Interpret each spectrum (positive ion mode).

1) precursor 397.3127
strong (>30%): 145.102 [C11H13+] 147.116 [C11H15+] 159.117 [C12H15+] 161.133 [C12H17+] 397.314 [C27H41O2+ precursor]
medium (5-30%): 81.072 [C6H9+] 93.070 [C7H9+] 95.086 [C7H11+] 105.070 [C8H9+] 107.086 [C8H11+] 109.102 [C8H13+] 119.087 [C9H11+] 121.101 [C9H13+] 131.087 [C10H11+] 133.101 [C10H13+] 135.117 [C10H15+] 149.134 [C11H17+] 157.102 [C12H13+] 171.117 [C13H15+] 173.133 [C13H17+] 175.151 185.133 [C14H17+] 187.149 [C14H19+] 199.151 [C15H19+] 201.163 [C15H21+] 213.165 [C16H21+] 215.181 [C16H23+] 227.179 [C17H23+] 241.196 [C18H25+] 255.213 [C19H27+] 289.220 [C19H29O2+] 301.218 [C20H29O2+ loss of C7H12] 303.233 [C20H31O2+ loss of C7H10] 337.206 355.220 373.228
Annotation: Ion C27H41O2+, likely [M+H-2H2O]+ of C27H44O4; structure open. Likely class: Steroids and steroid derivatives. (p = 0.77). RT 6.7 min.

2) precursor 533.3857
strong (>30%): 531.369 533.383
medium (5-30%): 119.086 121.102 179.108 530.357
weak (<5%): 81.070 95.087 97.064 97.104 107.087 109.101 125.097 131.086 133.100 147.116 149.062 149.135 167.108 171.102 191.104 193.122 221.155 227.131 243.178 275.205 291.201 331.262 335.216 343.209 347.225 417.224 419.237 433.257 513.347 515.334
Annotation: Best ion formula, uncertain: C32H53O6+. RT 7.1 min.

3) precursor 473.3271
strong (>30%): 473.327 [C27H46NaO5+ precursor]
medium (5-30%): 471.312
weak (<5%): 107.086 [C8H11+] 109.101 [C8H13+] 119.088 [C9H11+] 121.104 133.102 [C10H13+] 135.118 [C10H15+] 145.103 [C11H13+] 147.117 149.097 [C10H13O+] 151.110 157.105 159.118 [C12H15+] 161.134 [C12H17+] 165.091 [C10H13O2+] 170.109 175.150 [C13H19+] 179.069 187.153 189.163 191.181 [C14H23+] 201.163 203.141 [C12H20NaO+] 204.148 207.139 229.199 263.163 280.167 299.258 [C18H35O3+] 397.311 409.348 447.242 453.306 457.296 [C26H42NaO5+ loss of CH4] 470.315
Annotation: Best ion formula, uncertain: C27H46NaO5+. This scan alone may not settle the call. (p = 0.82). RT 6.7 min.

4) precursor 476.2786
strong (>30%): 165.092 [C10H13O2+] 313.274 [C19H37O3+] 433.236 [C19H39NaO7P+ loss of C2H5N]
medium (5-30%): 120.968 [C2H2O4P+] 135.117 [C10H15+] 151.075 166.093 191.110 195.002 201.167 205.123 [C13H17O2+] 308.297 [C20H38NO+] 314.278 353.267 [C19H38NaO4+] 415.224 [C19H37NaO6P+ loss of C2H7NO] 434.238 435.237 473.273 476.279 [C21H44NNaO7P+ precursor]
weak (<5%): 81.071 [C6H9+] 95.086 [C7H11+] 109.101 [C8H13+] 111.083 119.084 131.090 149.097 [C10H13O+] 157.104 163.150 [C12H19+] 179.105 191.179 416.230 449.207 460.308 461.325 474.267 474.321
Annotation: Likely the lipid LPE 16:0 (C21H44NO7P, [M+Na]+). (p = 0.88). RT 7.0 min.

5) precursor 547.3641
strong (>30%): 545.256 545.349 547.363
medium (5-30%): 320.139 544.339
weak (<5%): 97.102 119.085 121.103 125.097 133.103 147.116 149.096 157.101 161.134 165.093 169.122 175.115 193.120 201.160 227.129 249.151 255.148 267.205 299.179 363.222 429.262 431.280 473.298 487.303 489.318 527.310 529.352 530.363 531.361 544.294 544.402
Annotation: Best ion formula, uncertain: C30H52NaO7+. This scan alone may not settle the call. RT 6.3 min.

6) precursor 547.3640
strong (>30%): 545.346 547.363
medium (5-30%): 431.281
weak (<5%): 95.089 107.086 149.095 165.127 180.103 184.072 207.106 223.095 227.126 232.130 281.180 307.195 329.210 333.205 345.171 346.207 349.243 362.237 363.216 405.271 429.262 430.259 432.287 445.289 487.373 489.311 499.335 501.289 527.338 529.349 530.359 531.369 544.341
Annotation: Best ion formula, uncertain: C30H52NaO7+. RT 7.0 min.

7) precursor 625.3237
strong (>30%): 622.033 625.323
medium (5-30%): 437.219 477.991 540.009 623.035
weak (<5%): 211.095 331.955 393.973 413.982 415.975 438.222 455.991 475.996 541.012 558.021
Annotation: Best ion formula, uncertain: C30H50NaO12+. This scan alone may not settle the call. Some main peaks are unassigned, so the spectrum may be mixed. RT 6.4 min.

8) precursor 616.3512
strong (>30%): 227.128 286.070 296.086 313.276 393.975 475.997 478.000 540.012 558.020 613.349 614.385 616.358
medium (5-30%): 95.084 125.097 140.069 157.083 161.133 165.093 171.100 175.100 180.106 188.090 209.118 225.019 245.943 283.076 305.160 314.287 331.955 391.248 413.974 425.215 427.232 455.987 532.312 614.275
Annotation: Composition C27H55NO12P+; not identified further. This scan alone may not settle the call. RT 6.9 min.

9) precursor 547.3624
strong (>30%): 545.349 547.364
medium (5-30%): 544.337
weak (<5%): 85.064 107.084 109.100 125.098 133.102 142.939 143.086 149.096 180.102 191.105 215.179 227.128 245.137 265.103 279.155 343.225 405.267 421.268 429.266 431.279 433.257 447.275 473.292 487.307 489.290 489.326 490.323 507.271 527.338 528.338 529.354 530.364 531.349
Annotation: Best ion formula, uncertain: C30H52NaO7+. This scan alone may not settle the call. RT 6.5 min.

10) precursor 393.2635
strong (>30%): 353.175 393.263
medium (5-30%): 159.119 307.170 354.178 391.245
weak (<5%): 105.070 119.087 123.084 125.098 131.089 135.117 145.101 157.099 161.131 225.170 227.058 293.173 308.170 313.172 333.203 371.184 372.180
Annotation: Best ion formula, uncertain: C23H37O5+. This scan alone may not settle the call. RT 6.7 min.

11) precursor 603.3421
strong (>30%): 125.097 [C8H13O+] 171.102 [C9H15O3+] 227.129 [C12H19O4+] 397.224 [C21H33O7+] 415.235 [C21H35O8+]
medium (5-30%): 97.102 [C7H13+] 153.091 [C9H13O2+] 189.113 [C9H17O4+] 228.132 245.140 [C12H21O5+] 379.214 [C21H31O6+] 398.228 416.239 549.309 [C30H45O9+ loss of 3 H2O] 567.319 [C30H47O10+ loss of 2 H2O] 585.329 [C30H49O11+ loss of H2O]
weak (<5%): 83.087 107.086 126.099 135.081 143.106 172.105 190.116 299.259 305.177 380.218 417.241 550.315 568.323 586.335 601.367
Annotation: Best ion formula, uncertain: C30H51O12+. RT 6.4 min.

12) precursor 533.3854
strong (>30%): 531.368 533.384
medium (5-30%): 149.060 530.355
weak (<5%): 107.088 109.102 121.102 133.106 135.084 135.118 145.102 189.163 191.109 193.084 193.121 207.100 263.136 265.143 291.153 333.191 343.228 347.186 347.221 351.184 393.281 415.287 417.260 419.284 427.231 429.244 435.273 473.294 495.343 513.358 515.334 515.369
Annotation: Best ion formula, uncertain: C32H53O6+. RT 7.0 min.

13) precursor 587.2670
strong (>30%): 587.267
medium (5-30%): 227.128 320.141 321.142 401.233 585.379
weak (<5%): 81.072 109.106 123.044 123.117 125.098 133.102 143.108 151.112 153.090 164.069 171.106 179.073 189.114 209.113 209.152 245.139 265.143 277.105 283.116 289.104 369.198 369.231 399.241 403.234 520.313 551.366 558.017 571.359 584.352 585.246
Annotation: Fragments with one fitting formula: 125.098 C8H13O+, 81.072 C6H9+. RT 7.0 min.

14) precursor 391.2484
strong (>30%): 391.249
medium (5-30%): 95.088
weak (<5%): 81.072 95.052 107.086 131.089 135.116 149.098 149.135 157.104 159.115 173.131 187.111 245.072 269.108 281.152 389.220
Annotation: Best ion formula, uncertain: C23H35O5+. RT 6.9 min.

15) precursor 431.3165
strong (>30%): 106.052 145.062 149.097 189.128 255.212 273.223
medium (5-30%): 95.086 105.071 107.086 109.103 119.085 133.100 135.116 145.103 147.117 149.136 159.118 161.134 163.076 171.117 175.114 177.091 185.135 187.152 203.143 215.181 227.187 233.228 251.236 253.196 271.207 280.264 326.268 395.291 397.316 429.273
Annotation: Tentative formulas, best first: C22H43N2O6+, score 0.19. Fragments with one fitting formula: 109.103 C8H13+. RT 7.1 min.

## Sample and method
Source: Homo sapiens
Acquired on: maXis
Study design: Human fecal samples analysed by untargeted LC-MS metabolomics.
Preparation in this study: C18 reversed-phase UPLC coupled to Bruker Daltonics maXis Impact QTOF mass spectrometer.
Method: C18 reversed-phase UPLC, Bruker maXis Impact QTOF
Material: feces
Data set: ONR - Human- QTOF
